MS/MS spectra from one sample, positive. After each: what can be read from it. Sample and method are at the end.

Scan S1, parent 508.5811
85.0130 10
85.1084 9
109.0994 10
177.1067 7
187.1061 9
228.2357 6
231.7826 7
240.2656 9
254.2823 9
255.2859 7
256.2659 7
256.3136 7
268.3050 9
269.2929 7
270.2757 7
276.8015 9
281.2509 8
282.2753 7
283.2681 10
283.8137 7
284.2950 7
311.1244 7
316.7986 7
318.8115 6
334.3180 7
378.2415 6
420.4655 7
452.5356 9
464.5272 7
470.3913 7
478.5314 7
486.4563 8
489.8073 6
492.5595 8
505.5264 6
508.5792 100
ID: Best ion formula, uncertain: C35H74N+. This scan alone may not settle the call. RT = 666 s

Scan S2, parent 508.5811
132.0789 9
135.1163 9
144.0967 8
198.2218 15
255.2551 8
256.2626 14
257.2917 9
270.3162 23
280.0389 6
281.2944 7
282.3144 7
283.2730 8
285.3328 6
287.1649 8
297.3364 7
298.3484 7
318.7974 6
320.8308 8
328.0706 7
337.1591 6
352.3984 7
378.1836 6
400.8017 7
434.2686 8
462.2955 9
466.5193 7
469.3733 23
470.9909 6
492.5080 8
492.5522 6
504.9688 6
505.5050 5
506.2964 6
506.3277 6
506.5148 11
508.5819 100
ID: Best ion formula, uncertain: C35H74N+. RT = 698 s

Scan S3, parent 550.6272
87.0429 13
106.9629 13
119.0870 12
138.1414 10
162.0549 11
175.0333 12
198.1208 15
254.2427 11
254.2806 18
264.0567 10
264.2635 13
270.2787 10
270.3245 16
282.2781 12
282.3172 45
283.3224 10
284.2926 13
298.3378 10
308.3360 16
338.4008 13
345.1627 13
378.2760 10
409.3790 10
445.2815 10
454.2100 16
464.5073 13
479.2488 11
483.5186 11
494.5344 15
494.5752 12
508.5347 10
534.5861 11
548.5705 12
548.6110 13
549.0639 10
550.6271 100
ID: Best ion formula, uncertain: C38H80N+. Some main peaks are unassigned, so the spectrum may be mixed. RT = 755 s

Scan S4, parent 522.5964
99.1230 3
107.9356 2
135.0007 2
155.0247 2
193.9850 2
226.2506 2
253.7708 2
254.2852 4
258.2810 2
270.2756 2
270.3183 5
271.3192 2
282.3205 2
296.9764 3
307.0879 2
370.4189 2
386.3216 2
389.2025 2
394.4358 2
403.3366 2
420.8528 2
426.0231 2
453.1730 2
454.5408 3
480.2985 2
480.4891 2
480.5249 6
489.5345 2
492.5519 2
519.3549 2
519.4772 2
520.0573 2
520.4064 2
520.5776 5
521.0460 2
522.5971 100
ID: Best ion formula, uncertain: C36H76N+. RT = 674 s

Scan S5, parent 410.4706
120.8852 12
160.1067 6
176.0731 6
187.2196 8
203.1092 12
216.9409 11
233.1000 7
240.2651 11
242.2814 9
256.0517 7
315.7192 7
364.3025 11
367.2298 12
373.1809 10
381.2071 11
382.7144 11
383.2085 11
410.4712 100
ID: Best ion formula, uncertain: C28H60N+. This scan alone may not settle the call. RT = 670 s

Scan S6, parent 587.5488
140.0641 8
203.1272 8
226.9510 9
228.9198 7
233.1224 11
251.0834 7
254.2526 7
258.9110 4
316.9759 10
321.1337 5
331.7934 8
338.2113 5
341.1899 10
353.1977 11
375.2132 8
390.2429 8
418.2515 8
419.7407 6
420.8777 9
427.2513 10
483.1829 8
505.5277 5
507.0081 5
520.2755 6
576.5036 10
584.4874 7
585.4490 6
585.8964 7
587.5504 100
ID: Best ion formula, uncertain: C36H72N2NaO2+. This ion alone may not settle the call. RT = 682 s

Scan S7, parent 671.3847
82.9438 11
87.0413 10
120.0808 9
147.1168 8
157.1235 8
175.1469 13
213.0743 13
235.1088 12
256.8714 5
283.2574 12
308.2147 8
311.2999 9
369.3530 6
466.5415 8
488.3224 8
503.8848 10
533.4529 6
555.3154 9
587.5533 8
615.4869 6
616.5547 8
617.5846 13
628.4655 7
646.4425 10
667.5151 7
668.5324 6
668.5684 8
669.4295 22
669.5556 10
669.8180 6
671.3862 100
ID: By mass alone: 157.1235 C9H17O2+, 147.1168 C11H15+, 120.0808 C8H10N+. Often a marker: 120.0808 (phenylalanine immonium); isomers are possible. Formula: undetermined. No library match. RT = 657 s

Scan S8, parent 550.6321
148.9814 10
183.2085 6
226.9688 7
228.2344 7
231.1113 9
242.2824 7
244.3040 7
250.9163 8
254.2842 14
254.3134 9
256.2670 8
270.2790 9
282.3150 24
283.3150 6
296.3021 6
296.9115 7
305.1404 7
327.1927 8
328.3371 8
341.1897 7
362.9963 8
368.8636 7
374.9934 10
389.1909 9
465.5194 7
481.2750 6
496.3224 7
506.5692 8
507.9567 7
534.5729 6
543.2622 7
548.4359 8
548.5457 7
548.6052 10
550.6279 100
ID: Best ion formula, uncertain: C38H80N+. This scan alone may not settle the call. RT = 733 s

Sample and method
Mass spectrometer: maXis
Run type: blank
Study: CF Strains ASM Media
MassIVE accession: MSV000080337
